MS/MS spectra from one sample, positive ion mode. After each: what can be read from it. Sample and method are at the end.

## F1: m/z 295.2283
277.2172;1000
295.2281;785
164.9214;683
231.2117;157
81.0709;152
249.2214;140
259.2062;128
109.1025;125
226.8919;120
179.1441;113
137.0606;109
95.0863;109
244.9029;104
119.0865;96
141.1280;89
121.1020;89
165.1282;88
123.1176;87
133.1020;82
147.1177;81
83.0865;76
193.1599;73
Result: Ion formula C18H31O3+; adduct and structure open. Elutes at 1415 s. CE 25.

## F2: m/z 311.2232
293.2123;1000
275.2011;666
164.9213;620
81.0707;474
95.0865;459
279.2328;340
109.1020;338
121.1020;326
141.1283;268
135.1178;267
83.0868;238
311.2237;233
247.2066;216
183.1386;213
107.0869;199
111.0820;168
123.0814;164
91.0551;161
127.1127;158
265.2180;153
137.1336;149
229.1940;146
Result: Ion formula C18H31O4+; adduct and structure open. Confidence 0.97. The spectrum may be mixed. Elutes at 1417 s. CE 25.
Peak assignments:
  81.0707: C6H9+
  83.0868: C6H11+
  91.0551: C7H7+
  95.0865: C7H11+
  107.0869: C8H11+
  109.1020: C8H13+
  111.0820: C7H11O+
  121.1020: C9H13+
  123.0814: C8H11O+
  127.1127: C8H15O+
  135.1178: C10H15+
  137.1336: C10H17+
  141.1283: C9H17O+
  183.1386: C11H19O2+
  265.2180: C17H29O2+ (loss of CH2O2)
  311.2237: C18H31O4+ precursor

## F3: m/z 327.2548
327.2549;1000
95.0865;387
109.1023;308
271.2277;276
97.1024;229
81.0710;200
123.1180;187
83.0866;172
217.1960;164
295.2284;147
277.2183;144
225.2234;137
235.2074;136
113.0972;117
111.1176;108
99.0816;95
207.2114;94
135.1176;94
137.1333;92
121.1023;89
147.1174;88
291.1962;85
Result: Ion formula C19H35O4+; adduct and structure open. This scan alone may not settle the call. Confidence 0.95. Elutes at 1418 s. CE 25.
Peak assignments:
  81.0710: C6H9+
  83.0866: C6H11+
  95.0865: C7H11+
  97.1024: C7H13+
  99.0816: C6H11O+
  109.1023: C8H13+
  111.1176: C8H15+
  113.0972: C7H13O+
  121.1023: C9H13+
  123.1180: C9H15+
  135.1176: C10H15+
  137.1333: C10H17+
  147.1174: C11H15+
  217.1960: C16H25+
  225.2234: C15H29O+
  235.2074: C16H27O+ (loss of C3H8O3)
  277.2183: C18H29O2+ (loss of CH6O2)
  295.2284: C18H31O3+ (loss of CH4O)
  327.2549: C19H35O4+ precursor

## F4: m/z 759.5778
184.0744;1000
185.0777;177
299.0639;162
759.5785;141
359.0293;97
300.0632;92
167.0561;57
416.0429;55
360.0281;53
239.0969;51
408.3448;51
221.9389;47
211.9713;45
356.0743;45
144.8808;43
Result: Probably PC 34:2, C42H80NO8P, as [M+H]+. What was isolated is the M+1 isotope of that ion. Confidence 0.84. Elutes at 1419 s. CE 25.

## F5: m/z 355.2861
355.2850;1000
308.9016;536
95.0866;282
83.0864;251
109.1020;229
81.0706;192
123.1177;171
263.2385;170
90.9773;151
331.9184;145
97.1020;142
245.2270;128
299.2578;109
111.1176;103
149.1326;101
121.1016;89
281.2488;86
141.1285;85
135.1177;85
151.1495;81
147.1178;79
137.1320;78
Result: Low-mass fragments fit 151.1495 C11H19+, 147.1178 C11H15+, 141.1285 C9H17O+, 135.1177 C10H15+, 123.1177 C9H15+, 121.1016 C9H13+, 111.1176 C8H15+, 109.1020 C8H13+, 97.1020 C7H13+, 95.0866 C7H11+, 83.0864 C6H11+, 81.0706 C6H9+. Elutes at 1420 s. CE 25.

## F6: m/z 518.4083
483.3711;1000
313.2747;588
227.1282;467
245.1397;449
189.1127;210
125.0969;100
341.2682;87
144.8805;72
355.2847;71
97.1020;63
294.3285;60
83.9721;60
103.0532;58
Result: Ion formula probably C28H56NO7+. Elutes at 1421 s. CE 25.
Peak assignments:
  97.1020: C7H13+
  125.0969: C8H13O+
  245.1397: C12H21O5+
  483.3711: C28H51O6+ (loss of H2O + NH3)

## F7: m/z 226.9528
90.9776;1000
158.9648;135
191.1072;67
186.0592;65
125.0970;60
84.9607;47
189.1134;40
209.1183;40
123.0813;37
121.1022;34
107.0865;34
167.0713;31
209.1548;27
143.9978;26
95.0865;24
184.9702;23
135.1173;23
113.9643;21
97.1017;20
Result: Reads as salt cluster ion (C3HO4F3Na3+). Confidence 0.97. The spectrum may be mixed. Elutes at 1421 s. CE 25.

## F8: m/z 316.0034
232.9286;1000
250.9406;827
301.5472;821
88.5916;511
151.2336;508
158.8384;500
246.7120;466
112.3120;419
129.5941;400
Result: Reads as inorganic or metal-containing ion. This scan alone may not settle the call. Confidence 0.78. Elutes at 1421 s. CE 25.

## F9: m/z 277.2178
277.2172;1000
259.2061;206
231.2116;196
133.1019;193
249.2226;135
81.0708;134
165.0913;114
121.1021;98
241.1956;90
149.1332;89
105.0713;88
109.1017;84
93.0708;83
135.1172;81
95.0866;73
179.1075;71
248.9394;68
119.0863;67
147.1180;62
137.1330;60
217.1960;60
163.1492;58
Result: Ion formula C18H29O2+; adduct and structure open. Possibly formed in the source. Confidence 1.00. Elutes at 1422 s. CE 25.
Peak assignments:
  81.0708: C6H9+
  93.0708: C7H9+
  95.0866: C7H11+
  105.0713: C8H9+
  109.1017: C8H13+
  119.0863: C9H11+
  121.1021: C9H13+
  133.1019: C10H13+
  135.1172: C10H15+
  137.1330: C10H17+
  147.1180: C11H15+
  149.1332: C11H17+
  163.1492: C12H19+
  179.1075: C11H15O2+ (loss of C7H14)
  217.1960: C16H25+ (loss of C2H4O2)
  249.2226: C17H29O+ (loss of CO)
  277.2172: C18H29O2+ precursor

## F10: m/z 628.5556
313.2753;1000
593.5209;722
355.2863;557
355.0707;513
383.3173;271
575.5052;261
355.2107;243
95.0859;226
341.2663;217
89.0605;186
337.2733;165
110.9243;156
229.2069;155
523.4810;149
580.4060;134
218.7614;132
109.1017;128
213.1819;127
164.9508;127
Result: Likely formula C37H70O6 ([M+NH4]+, ion C37H74NO6+). Class: Glycerolipids. Confidence 0.88. Elutes at 1422 s. CE 25.
Peak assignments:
  95.0859: C7H11+
  109.1017: C8H13+
  313.2753: C19H37O3+
  355.2863: C21H39O4+
  383.3173: C23H43O4+
  523.4810: C36H61NO+•
  593.5209: C37H69O5+ (loss of H2O + NH3)

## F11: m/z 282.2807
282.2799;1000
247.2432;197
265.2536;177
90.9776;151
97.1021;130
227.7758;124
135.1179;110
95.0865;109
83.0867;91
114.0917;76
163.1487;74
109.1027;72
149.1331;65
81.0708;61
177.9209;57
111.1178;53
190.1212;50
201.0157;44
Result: Tentatively the lipid FA 18:1 amide (C18H35NO, [M+H]+). Confidence 0.58. Elutes at 1424 s. CE 25.
Peak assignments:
  81.0708: C6H9+
  83.0867: C6H11+
  95.0865: C7H11+
  97.1021: C7H13+
  109.1027: C8H13+
  111.1178: C8H15+
  114.0917: C6H12NO+
  135.1179: C10H15+
  149.1331: C11H17+
  247.2432: C18H31+ (loss of H2O + NH3)
  282.2799: C18H36NO+ precursor

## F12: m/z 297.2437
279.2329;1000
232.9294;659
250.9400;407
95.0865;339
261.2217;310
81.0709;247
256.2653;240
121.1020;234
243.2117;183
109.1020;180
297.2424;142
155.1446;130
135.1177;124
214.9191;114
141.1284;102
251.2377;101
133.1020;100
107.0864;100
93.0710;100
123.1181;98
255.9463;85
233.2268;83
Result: Ion formula C18H33O3+; adduct and structure open. Elutes at 1426 s. CE 25.

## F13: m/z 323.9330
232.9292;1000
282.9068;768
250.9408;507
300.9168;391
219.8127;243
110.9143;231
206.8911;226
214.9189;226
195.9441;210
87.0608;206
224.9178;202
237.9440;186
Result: Reads as inorganic or metal-containing ion. Confidence 0.80. Elutes at 1426 s. CE 25.

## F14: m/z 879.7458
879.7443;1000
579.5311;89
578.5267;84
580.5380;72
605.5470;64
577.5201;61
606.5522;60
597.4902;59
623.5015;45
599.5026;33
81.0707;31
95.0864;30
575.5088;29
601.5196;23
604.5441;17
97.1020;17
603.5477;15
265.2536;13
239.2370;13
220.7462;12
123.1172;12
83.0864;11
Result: Ion formula C55H100NaO6+; adduct and structure open. This scan alone may not settle the call. Elutes at 1428 s. CE 25.

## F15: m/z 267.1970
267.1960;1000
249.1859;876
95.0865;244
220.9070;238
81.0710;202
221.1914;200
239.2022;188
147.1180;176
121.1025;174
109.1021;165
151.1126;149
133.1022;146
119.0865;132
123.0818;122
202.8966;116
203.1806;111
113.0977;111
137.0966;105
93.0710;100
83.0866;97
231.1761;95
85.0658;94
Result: Low-mass fragments fit 147.1180 C11H15+, 133.1022 C10H13+, 123.0818 C8H11O+, 121.1025 C9H13+, 119.0865 C9H11+, 113.0977 C7H13O+, 109.1021 C8H13+, 95.0865 C7H11+, 93.0710 C7H9+, 85.0658 C5H9O+, 83.0866 C6H11+, 81.0710 C6H9+. The spectrum may be mixed. Elutes at 1428 s. CE 25.

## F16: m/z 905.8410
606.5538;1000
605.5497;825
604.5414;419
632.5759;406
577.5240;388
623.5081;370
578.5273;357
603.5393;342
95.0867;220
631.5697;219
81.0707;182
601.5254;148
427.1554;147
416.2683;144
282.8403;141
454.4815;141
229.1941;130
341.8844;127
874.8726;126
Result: Ion formula probably C57H110NO6+. What was isolated is the M+1 isotope of that ion. Elutes at 1428 s. CE 25.

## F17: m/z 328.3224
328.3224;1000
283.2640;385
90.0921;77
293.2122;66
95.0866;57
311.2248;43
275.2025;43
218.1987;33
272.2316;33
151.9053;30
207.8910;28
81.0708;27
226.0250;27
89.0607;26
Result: Ion formula C20H42NO2+; adduct and structure open. This scan alone may not settle the call. Elutes at 1431 s. CE 25.

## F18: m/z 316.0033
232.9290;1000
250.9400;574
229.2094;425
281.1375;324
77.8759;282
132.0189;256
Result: Reads as inorganic or metal-containing ion. Confidence 0.80. Elutes at 1431 s. CE 25.

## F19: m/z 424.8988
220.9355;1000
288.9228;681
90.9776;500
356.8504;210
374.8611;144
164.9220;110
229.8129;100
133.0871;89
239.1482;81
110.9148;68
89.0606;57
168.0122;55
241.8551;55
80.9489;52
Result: Low-mass fragments fit 133.0871 C6H13O3+, 89.0606 C4H9O2+. Elutes at 1432 s. CE 25.

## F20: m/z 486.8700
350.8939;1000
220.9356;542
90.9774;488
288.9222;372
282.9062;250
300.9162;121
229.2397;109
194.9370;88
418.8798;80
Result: Reads as inorganic or metal-containing ion. Confidence 0.80. Elutes at 1433 s. CE 25.

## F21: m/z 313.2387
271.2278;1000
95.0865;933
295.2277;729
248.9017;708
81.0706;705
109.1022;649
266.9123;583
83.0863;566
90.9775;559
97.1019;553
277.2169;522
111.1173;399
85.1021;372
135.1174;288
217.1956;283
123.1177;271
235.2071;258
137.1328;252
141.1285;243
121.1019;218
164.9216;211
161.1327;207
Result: Ion formula C18H33O4+; adduct and structure open. Confidence 0.98. The spectrum may be mixed. Elutes at 1433 s. CE 25.
Peak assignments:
  81.0706: C6H9+
  83.0863: C6H11+
  85.1021: C6H13+
  95.0865: C7H11+
  97.1019: C7H13+
  109.1022: C8H13+
  111.1173: C8H15+
  121.1019: C9H13+
  123.1177: C9H15+
  135.1174: C10H15+
  137.1328: C10H17+
  141.1285: C9H17O+
  235.2071: C16H27O+ (loss of C2H6O3)

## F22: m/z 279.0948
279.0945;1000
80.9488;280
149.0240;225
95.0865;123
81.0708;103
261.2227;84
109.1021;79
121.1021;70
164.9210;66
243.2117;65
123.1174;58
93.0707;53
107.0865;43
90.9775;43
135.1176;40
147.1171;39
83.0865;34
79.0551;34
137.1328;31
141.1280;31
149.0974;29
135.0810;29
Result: Ion formula probably C18H16OP+. The call may need more than this one scan. The spectrum may be mixed. Elutes at 1434 s. CE 25.

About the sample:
MS platform: Thermo Q Exactive Plus Orbitrap
Sample metadata: method: positive mode, reversed phase C18; run type: pooled QC; chromatography: Reversed phase; ACQUITY UPLC CSH C18 (100 x 2.1mm,1.7um); material: Liver
Dataset: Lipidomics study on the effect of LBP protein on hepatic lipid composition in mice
